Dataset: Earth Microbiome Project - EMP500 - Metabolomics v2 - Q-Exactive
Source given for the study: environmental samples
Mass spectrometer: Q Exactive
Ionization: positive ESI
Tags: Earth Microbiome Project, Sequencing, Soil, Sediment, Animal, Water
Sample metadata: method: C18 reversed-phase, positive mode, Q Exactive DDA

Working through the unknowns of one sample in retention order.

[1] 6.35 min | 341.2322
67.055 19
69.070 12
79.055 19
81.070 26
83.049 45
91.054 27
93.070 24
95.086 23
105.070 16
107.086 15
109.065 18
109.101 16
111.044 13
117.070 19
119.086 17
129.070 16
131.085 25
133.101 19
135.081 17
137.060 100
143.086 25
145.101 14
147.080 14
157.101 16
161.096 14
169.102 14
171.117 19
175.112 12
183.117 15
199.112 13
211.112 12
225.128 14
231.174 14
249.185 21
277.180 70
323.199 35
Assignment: C19H33O5+; most likely C19H32O5 as [M+H]+. No structure assigned.
Annotated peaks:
  m/z 277.180 C17H25O3+ (loss of C2H8O2)
  m/z 249.185 C16H25O2+ (loss of C3H8O3)
  m/z 231.174 C16H23O+
  m/z 225.128 C16H17O+
  m/z 183.117 C14H15+
  m/z 175.112 C12H15O+
  m/z 171.117 C13H15+
  m/z 169.102 C13H13+
  m/z 161.096 C11H13O+
  m/z 157.101 C12H13+
  m/z 147.080 C10H11O+
  m/z 145.101 C11H13+
  m/z 143.086 C11H11+
  m/z 137.060 C8H9O2+
  m/z 135.081 C9H11O+
  m/z 133.101 C10H13+
  m/z 131.085 C10H11+
  m/z 129.070 C10H9+
  m/z 119.086 C9H11+
  m/z 117.070 C9H9+
  m/z 111.044 C6H7O2+
  m/z 109.101 C8H13+
  m/z 109.065 C7H9O+
  m/z 107.086 C8H11+
  m/z 105.070 C8H9+
  m/z 95.086 C7H11+
  m/z 93.070 C7H9+
  m/z 91.054 C7H7+
  m/z 83.049 C5H7O+
  m/z 81.070 C6H9+
  m/z 79.055 C6H7+
  m/z 69.070 C5H9+
  m/z 67.055 C5H7+

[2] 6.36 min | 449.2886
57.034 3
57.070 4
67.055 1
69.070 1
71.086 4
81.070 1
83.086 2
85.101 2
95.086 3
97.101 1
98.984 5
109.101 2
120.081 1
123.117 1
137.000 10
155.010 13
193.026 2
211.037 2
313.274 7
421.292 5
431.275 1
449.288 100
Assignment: Best ion formula, uncertain: C26H41O6+. This scan alone may not settle the call.

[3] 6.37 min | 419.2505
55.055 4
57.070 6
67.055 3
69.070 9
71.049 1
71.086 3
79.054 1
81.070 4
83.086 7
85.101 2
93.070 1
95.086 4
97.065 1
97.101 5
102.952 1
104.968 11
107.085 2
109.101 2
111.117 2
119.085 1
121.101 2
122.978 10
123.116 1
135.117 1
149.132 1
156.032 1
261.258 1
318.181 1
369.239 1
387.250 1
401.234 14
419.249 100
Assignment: By mass alone: 149.132 C11H17+, 135.117 C10H15+, 123.116 C9H15+, 121.101 C9H13+, 119.085 C9H11+, 111.117 C8H15+, 109.101 C8H13+, 107.085 C8H11+, 97.101 C7H13+, 97.065 C6H9O+, 95.086 C7H11+, 93.070 C7H9+, 85.101 C6H13+, 83.086 C6H11+, 81.070 C6H9+, 79.054 C6H7+, 71.086 C5H11+, 71.049 C4H7O+, 69.070 C5H9+, 67.055 C5H7+, 57.070 C4H9+, 55.055 C4H7+.

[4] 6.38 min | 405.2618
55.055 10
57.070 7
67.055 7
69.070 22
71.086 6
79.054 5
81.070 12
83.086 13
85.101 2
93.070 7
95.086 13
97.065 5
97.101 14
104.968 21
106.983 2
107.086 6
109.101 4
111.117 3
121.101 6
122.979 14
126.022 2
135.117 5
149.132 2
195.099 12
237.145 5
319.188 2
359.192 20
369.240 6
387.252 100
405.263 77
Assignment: Neutral losses: H2O to 387.252. By mass alone: 135.117 C10H15+, 121.101 C9H13+, 107.086 C8H11+, 97.101 C7H13+, 97.065 C6H9O+, 95.086 C7H11+, 93.070 C7H9+, 83.086 C6H11+, 81.070 C6H9+, 71.086 C5H11+, 69.070 C5H9+, 67.055 C5H7+, 57.070 C4H9+. Ranked ion formulas (unconfirmed): C22H38NaO5+, score 0.32. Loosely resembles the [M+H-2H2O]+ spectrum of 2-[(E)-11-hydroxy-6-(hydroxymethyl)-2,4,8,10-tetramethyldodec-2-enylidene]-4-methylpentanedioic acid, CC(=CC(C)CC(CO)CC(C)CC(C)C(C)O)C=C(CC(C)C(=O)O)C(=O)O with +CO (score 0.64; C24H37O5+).

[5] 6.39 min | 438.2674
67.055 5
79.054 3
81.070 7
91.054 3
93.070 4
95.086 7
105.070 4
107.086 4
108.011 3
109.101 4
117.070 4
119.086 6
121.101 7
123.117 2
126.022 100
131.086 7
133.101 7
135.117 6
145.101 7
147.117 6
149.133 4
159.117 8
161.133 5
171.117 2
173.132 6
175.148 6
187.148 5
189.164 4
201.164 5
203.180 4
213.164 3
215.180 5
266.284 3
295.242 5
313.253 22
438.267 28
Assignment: A weak lead: FA 22:5 amide of taurine, C24H39NO4S, [M+H]+.
Annotated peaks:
  m/z 438.267 C24H40NO4S+ (precursor)
  m/z 313.253 C22H33O+
  m/z 295.242 C22H31+
  m/z 215.180 C16H23+
  m/z 201.164 C15H21+
  m/z 187.148 C14H19+
  m/z 175.148 C13H19+
  m/z 173.132 C13H17+
  m/z 161.133 C12H17+
  m/z 159.117 C12H15+
  m/z 147.117 C11H15+
  m/z 145.101 C11H13+
  m/z 135.117 C10H15+
  m/z 133.101 C10H13+
  m/z 131.086 C10H11+
  m/z 126.022 C2H8NO3S+
  m/z 121.101 C9H13+
  m/z 119.086 C9H11+
  m/z 109.101 C8H13+
  m/z 107.086 C8H11+
  m/z 105.070 C8H9+
  m/z 95.086 C7H11+
  m/z 93.070 C7H9+
  m/z 81.070 C6H9+
  m/z 67.055 C5H7+

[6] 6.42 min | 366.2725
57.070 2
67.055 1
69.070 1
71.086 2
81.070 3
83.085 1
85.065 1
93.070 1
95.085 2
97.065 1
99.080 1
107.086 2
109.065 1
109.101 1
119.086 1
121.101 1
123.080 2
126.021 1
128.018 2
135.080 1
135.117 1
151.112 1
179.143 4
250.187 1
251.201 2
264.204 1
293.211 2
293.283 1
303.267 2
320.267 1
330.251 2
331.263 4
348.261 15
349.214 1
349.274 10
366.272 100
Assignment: Best ion formula, uncertain: C18H37N3NaO3+.
Annotated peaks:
  m/z 366.272 C18H37N3NaO3+ (precursor)
  m/z 348.261 C18H35N3NaO2+ (loss of H2O)
  m/z 320.267 C17H35N3NaO+ (loss of CH2O2)
  m/z 264.204 C13H27N3NaO+
  m/z 251.201 C16H27O2+
  m/z 179.143 C12H19O+
  m/z 151.112 C10H15O+
  m/z 135.117 C10H15+
  m/z 135.080 C9H11O+
  m/z 123.080 C8H11O+
  m/z 121.101 C9H13+
  m/z 119.086 C9H11+
  m/z 109.101 C8H13+
  m/z 109.065 C7H9O+
  m/z 107.086 C8H11+
  m/z 99.080 C6H11O+
  m/z 97.065 C6H9O+
  m/z 95.085 C7H11+
  m/z 93.070 C7H9+
  m/z 85.065 C5H9O+
  m/z 83.085 C6H11+
  m/z 81.070 C6H9+
  m/z 71.086 C5H11+
  m/z 69.070 C5H9+
  m/z 67.055 C5H7+
  m/z 57.070 C4H9+

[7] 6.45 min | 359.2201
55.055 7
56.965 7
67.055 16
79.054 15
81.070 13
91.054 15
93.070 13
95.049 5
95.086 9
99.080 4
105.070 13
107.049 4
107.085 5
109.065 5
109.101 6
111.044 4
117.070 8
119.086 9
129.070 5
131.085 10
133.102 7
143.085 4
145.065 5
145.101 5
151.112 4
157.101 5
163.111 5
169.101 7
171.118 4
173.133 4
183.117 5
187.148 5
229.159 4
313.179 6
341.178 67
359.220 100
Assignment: Best ion formula, uncertain: C22H31O4+.
Annotated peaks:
  m/z 359.220 C22H31O4+ (precursor)
  m/z 313.179 C20H25O3+ (loss of C2H6O)
  m/z 229.159 C16H21O+
  m/z 187.148 C14H19+
  m/z 183.117 C14H15+
  m/z 173.133 C13H17+
  m/z 171.118 C13H15+
  m/z 169.101 C13H13+
  m/z 163.111 C11H15O+
  m/z 157.101 C12H13+
  m/z 151.112 C10H15O+
  m/z 145.101 C11H13+
  m/z 145.065 C10H9O+
  m/z 143.085 C11H11+
  m/z 133.102 C10H13+
  m/z 131.085 C10H11+
  m/z 129.070 C10H9+
  m/z 119.086 C9H11+
  m/z 117.070 C9H9+
  m/z 111.044 C6H7O2+
  m/z 109.101 C8H13+
  m/z 109.065 C7H9O+
  m/z 107.085 C8H11+
  m/z 107.049 C7H7O+
  m/z 105.070 C8H9+
  m/z 99.080 C6H11O+
  m/z 95.086 C7H11+
  m/z 95.049 C6H7O+
  m/z 93.070 C7H9+
  m/z 91.054 C7H7+
  m/z 81.070 C6H9+
  m/z 79.054 C6H7+
  m/z 67.055 C5H7+
  m/z 55.055 C4H7+

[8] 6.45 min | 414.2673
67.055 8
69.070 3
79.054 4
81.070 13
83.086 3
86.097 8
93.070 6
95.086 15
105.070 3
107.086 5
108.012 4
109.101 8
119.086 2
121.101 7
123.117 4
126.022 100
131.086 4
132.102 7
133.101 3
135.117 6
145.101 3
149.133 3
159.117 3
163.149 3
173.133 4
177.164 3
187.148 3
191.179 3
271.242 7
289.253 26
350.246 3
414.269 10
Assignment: A weak lead: FA 20:3 amide of taurine, C22H39NO4S, [M+H]+.
Annotated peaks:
  m/z 414.269 C22H40NO4S+ (precursor)
  m/z 289.253 C20H33O+
  m/z 271.242 C20H31+
  m/z 135.117 C10H15+
  m/z 132.102 C6H14NO2+
  m/z 126.022 C2H8NO3S+
  m/z 123.117 C9H15+
  m/z 121.101 C9H13+
  m/z 109.101 C8H13+
  m/z 108.012 C2H6NO2S+
  m/z 107.086 C8H11+
  m/z 95.086 C7H11+
  m/z 93.070 C7H9+
  m/z 86.097 C5H12N+
  m/z 81.070 C6H9+
  m/z 67.055 C5H7+
